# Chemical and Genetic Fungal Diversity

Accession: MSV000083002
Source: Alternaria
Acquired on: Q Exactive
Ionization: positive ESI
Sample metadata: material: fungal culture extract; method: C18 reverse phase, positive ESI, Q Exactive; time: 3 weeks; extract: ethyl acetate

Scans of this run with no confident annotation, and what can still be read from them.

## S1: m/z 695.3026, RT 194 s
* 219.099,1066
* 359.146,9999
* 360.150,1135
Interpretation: Tentative composition C36H48NaO12+. This ion alone may not settle the call.
Annotated peaks: m/z 219.099 C11H16NaO3+ | m/z 359.146 C18H24NaO6+

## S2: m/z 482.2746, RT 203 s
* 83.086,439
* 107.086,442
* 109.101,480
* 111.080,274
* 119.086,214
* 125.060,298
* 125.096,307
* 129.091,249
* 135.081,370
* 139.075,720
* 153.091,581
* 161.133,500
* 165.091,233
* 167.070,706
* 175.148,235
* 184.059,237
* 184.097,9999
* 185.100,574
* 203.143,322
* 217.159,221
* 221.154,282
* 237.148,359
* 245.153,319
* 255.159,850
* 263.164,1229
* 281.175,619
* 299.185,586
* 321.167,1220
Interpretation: Ranked ion formulas (unconfirmed): C25H40NO8+ (score 0.79, explains 89%). Under C25H40NO8+: fragments: 299.185 C16H27O5+, 281.175 C16H25O4+, 263.164 C16H23O3+, 255.159 C14H23O4+, 184.097 C9H14NO3+, 167.070 C9H11O3+, 161.133 C12H17+, 153.091 C9H13O2+, 139.075 C8H11O2+, 109.101 C8H13+, 107.086 C8H11+, 83.086 C6H11+. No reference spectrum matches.

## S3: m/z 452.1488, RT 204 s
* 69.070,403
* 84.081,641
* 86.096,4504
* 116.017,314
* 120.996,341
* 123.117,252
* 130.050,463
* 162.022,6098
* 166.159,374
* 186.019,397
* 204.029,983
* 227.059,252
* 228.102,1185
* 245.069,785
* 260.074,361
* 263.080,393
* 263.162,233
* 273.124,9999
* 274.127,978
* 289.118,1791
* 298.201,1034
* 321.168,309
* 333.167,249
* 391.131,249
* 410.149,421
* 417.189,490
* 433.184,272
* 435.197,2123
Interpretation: Ranked ion formulas (unconfirmed): C20H26N3O7S+ (score 0.66, explains 80%). If right, neutral C20H25N3O7S, [M+H]+. Under C20H26N3O7S+: fragment formulas: 289.118 C15H17N2O4+, 273.124 C15H17N2O3+, 245.069 C7H17O7S+, 162.022 C5H8NO3S+, 130.050 C5H8NO3+, 86.096 C5H12N+, 84.081 C5H10N+, 69.070 C5H9+. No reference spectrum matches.

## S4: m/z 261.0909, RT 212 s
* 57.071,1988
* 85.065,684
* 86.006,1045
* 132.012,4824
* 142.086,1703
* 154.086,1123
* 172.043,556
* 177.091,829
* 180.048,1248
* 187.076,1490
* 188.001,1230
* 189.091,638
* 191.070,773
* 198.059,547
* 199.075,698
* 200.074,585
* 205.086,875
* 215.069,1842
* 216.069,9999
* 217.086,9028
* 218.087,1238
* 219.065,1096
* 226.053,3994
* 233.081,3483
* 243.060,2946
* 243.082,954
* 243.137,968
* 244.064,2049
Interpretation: Losses from the precursor: NH3 to 244.064, H2O + NH3 to 226.053, CH3NO to 216.069. Low-mass fragments fit 154.086 C8H12NO2+, 142.086 C7H12NO2+, 85.065 C5H9O+. No confident formula. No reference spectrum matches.

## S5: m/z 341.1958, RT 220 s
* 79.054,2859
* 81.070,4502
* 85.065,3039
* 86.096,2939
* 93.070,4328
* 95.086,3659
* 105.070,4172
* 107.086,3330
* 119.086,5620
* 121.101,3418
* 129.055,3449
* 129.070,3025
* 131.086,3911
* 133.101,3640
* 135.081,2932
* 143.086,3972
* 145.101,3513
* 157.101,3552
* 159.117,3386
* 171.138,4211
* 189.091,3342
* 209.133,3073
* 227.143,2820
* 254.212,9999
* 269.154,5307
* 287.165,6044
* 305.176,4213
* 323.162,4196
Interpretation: Losses from the precursor: 2 H2O to 305.176, 3 H2O to 287.165. Low-mass fragments fit 171.138 C10H19O2+, 159.117 C12H15+, 145.101 C11H13+, 135.081 C9H11O+, 133.101 C10H13+, 131.086 C10H11+, 129.070 C10H9+, 129.055 C6H9O3+, 119.086 C9H11+, 107.086 C8H11+, 105.070 C8H9+, 95.086 C7H11+, 93.070 C7H9+, 86.096 C5H12N+, 85.065 C5H9O+, 81.070 C6H9+, 79.054 C6H7+. No confident formula. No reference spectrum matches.

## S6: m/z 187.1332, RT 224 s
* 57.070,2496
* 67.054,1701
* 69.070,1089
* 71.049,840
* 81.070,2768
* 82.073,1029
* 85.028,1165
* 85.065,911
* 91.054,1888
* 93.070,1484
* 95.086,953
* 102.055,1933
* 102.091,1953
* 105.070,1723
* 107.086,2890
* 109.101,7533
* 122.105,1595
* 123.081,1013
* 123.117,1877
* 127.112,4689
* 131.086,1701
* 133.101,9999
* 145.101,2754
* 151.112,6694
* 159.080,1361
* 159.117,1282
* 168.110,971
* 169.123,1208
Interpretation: Likely formula C10H18O3 ([M+H]+, ion C10H19O3+).
Annotated peaks: m/z 57.070 C4H9+ | m/z 67.054 C5H7+ | m/z 69.070 C5H9+ | m/z 71.049 C4H7O+ | m/z 81.070 C6H9+ | m/z 85.028 C4H5O2+ | m/z 85.065 C5H9O+ | m/z 91.054 C7H7+ loss of C3H12O3 | m/z 93.070 C7H9+ loss of C3H10O3 | m/z 95.086 C7H11+ loss of C3H8O3 | m/z 105.070 C8H9+ loss of C2H10O3 | m/z 107.086 C8H11+ loss of C2H8O3 | m/z 109.101 C8H13+ loss of C2H6O3 | m/z 123.081 C8H11O+ loss of C2H8O2 | m/z 123.117 C9H15+ loss of CH2O2 + H2O | m/z 127.112 C8H15O+ loss of C2H4O2 | m/z 133.101 C10H13+ loss of 3 H2O | m/z 151.112 C10H15O+ loss of 2 H2O | m/z 169.123 C10H17O2+ loss of H2O

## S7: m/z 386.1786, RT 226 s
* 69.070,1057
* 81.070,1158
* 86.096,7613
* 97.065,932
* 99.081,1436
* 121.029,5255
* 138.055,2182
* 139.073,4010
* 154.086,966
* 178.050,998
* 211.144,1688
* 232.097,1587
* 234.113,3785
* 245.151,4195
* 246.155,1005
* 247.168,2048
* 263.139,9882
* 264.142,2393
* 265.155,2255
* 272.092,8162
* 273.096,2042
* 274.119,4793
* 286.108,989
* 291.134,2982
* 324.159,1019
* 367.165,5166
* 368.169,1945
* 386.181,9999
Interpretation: Low-mass fragments fit 154.086 C8H12NO2+, 138.055 C7H8NO2+, 99.081 C6H11O+, 97.065 C6H9O+, 86.096 C5H12N+, 81.070 C6H9+, 69.070 C5H9+. No confident formula. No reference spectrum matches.

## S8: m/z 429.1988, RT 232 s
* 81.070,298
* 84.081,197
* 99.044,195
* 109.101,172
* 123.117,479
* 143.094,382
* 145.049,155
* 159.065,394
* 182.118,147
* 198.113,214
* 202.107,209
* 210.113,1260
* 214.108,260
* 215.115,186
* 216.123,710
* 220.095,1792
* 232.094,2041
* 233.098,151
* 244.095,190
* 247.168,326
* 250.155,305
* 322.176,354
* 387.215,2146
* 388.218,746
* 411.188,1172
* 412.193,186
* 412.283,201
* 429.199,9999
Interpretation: Losses from the precursor: H2O to 411.188. Low-mass fragments fit 159.065 C7H11O4+, 145.049 C6H9O4+, 123.117 C9H15+, 109.101 C8H13+, 99.044 C5H7O2+, 84.081 C5H10N+, 81.070 C6H9+. No confident formula. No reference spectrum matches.

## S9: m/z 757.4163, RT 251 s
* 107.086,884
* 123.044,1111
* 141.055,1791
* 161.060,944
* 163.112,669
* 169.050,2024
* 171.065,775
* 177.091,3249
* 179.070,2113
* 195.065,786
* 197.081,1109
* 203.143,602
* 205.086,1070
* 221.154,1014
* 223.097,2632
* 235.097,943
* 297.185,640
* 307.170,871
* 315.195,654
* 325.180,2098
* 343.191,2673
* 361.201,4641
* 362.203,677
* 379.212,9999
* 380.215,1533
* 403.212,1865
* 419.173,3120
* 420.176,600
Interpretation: Tentative composition C42H61O12+.
Annotated peaks: m/z 107.086 C8H11+ | m/z 123.044 C7H7O2+ | m/z 141.055 C7H9O3+ | m/z 161.060 C10H9O2+ | m/z 163.112 C11H15O+ | m/z 169.050 C8H9O4+ | m/z 171.065 C8H11O4+ | m/z 177.091 C11H13O2+ | m/z 179.070 C10H11O3+ | m/z 195.065 C10H11O4+ | m/z 197.081 C10H13O4+ | m/z 203.143 C14H19O+ | m/z 205.086 C12H13O3+ | m/z 221.154 C14H21O2+ | m/z 223.097 C12H15O4+ | m/z 235.097 C13H15O4+ | m/z 297.185 C20H25O2+ | m/z 307.170 C21H23O2+ | m/z 315.195 C20H27O3+ | m/z 325.180 C21H25O3+ | m/z 343.191 C21H27O4+ | m/z 361.201 C21H29O5+ | m/z 379.212 C21H31O6+ | m/z 403.212 C23H31O6+

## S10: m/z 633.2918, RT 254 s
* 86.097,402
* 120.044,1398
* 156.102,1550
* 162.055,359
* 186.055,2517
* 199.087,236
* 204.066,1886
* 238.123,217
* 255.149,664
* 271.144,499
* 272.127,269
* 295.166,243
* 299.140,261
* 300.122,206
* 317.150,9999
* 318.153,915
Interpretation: Possibly a dimer of the ion at 317.150. Low-mass fragments fit 156.102 C8H14NO2+. Ranked ion formulas (unconfirmed): C34H41N4O8+ (score 0.12, explains 100%). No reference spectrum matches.

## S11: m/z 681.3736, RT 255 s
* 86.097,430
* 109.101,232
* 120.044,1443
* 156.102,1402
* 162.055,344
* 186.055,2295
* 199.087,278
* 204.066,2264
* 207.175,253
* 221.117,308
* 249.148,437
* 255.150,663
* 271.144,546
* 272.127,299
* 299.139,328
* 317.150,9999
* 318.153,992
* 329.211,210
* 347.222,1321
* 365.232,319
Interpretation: Low-mass fragments fit 156.102 C8H14NO2+. Ranked ion formulas (unconfirmed): C30H57N4O11S+ (score 0.35, explains 100%). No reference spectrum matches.

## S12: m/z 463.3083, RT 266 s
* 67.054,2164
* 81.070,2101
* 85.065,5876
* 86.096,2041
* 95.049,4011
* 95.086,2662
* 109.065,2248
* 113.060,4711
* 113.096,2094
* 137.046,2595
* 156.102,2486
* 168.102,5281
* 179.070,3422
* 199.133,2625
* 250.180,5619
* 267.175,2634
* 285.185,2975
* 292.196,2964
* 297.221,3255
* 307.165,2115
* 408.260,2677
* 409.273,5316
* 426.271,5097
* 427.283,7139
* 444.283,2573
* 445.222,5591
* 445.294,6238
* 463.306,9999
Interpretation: Low-mass fragments fit 156.102 C8H14NO2+, 137.046 C5H5N4O+, 113.096 C7H13O+, 113.060 C6H9O2+, 109.065 C7H9O+, 95.086 C7H11+, 95.049 C6H7O+, 86.096 C5H12N+, 85.065 C5H9O+, 81.070 C6H9+, 67.054 C5H7+. No confident formula. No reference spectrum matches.

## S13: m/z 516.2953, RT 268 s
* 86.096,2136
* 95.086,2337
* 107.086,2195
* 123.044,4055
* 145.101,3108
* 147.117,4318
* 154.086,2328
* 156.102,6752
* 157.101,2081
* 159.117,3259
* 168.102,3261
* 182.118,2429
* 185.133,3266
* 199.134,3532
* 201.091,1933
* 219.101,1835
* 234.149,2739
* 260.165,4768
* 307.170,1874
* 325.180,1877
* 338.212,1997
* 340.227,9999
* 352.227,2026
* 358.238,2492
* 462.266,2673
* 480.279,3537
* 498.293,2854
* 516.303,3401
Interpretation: Likely formula C29H41NO7 ([M+H]+, ion C29H42NO7+).
Annotated peaks: m/z 86.096 C5H12N+ | m/z 95.086 C7H11+ | m/z 107.086 C8H11+ | m/z 123.044 C7H7O2+ | m/z 145.101 C11H13+ | m/z 147.117 C11H15+ | m/z 154.086 C8H12NO2+ | m/z 156.102 C8H14NO2+ | m/z 157.101 C12H13+ | m/z 159.117 C12H15+ | m/z 168.102 C9H14NO2+ | m/z 182.118 C10H16NO2+ | m/z 185.133 C14H17+ | m/z 199.134 C11H19O3+ | m/z 201.091 C13H13O2+ | m/z 219.101 C13H15O3+ | m/z 234.149 C14H20NO2+ | m/z 260.165 C16H22NO2+ | m/z 307.170 C21H23O2+ | m/z 325.180 C21H25O3+ | m/z 338.212 C22H28NO2+ | m/z 340.227 C22H30NO2+ | m/z 352.227 C23H30NO2+ | m/z 358.238 C22H32NO3+

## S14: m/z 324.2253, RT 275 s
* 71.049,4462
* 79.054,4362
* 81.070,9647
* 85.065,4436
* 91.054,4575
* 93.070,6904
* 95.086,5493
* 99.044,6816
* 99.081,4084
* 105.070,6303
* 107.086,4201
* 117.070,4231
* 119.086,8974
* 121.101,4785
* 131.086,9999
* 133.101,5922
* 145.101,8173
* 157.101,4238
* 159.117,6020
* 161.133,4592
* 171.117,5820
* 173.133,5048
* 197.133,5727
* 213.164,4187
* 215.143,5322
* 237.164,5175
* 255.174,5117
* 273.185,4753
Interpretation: Low-mass fragments fit 119.086 C9H11+, 117.070 C9H9+, 107.086 C8H11+, 105.070 C8H9+, 99.081 C6H11O+, 99.044 C5H7O2+, 95.086 C7H11+, 93.070 C7H9+, 91.054 C7H7+, 85.065 C5H9O+, 81.070 C6H9+, 79.054 C6H7+, 71.049 C4H7O+. No confident formula. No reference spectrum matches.

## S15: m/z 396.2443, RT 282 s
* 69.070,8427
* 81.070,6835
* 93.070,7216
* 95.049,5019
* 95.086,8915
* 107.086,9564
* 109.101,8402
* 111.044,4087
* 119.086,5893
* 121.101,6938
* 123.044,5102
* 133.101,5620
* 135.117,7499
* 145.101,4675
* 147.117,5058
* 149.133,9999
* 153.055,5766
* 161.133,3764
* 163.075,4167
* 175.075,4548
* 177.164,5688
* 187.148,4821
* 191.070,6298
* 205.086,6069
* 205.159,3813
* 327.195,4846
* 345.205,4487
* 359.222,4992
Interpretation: Low-mass fragments fit 161.133 C12H17+, 153.055 C8H9O3+, 149.133 C11H17+, 147.117 C11H15+, 145.101 C11H13+, 135.117 C10H15+, 133.101 C10H13+, 123.044 C7H7O2+, 119.086 C9H11+, 111.044 C6H7O2+, 109.101 C8H13+, 107.086 C8H11+, 95.086 C7H11+, 95.049 C6H7O+, 93.070 C7H9+, 81.070 C6H9+, 69.070 C5H9+. No confident formula. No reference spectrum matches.
